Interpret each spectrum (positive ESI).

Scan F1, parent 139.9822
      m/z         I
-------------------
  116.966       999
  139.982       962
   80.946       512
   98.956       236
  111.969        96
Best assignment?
Reads as inorganic or metal-containing ion. RT 0.5 min.

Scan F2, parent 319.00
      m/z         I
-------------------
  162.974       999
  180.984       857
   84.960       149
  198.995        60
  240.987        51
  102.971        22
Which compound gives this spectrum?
Reads as inorganic or metal-containing ion. RT 0.6 min.

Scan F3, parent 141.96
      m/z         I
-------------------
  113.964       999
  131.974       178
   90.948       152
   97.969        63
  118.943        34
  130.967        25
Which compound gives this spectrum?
Reads as inorganic or metal-containing ion. RT 0.6 min.

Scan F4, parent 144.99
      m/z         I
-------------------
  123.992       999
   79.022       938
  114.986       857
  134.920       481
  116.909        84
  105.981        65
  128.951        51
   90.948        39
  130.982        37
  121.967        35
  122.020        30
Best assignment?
Reads as inorganic or metal-containing ion. A better scan would help confirm this. RT 0.6 min.

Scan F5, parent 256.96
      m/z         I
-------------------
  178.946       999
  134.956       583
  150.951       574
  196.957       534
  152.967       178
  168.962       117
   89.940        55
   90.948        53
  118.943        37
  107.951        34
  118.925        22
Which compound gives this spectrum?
Reads as inorganic or metal-containing ion. RT 0.6 min.

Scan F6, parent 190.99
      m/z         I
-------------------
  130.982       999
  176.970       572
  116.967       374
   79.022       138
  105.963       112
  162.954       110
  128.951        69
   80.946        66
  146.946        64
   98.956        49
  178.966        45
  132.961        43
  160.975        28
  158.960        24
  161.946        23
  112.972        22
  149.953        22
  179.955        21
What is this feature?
Reads as inorganic or metal-containing ion. RT 0.7 min.

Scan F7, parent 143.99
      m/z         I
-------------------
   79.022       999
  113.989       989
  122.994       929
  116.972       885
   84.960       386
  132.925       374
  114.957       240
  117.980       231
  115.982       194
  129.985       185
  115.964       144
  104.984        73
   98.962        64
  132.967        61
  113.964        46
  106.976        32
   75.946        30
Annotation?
Reads as inorganic or metal-containing ion. RT 0.7 min.

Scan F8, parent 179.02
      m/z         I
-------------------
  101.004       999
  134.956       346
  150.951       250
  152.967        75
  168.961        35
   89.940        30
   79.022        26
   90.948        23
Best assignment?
Reads as inorganic or metal-containing ion. RT 0.7 min.

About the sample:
Acquired on: Q Exactive
Preparation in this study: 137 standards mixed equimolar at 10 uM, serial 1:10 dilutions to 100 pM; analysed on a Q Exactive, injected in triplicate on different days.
Run type: standard
Method: Q Exactive
Dose: 10 nM
Material: mixture of 137 standard compounds
Study: 137 Standarts QE No Background
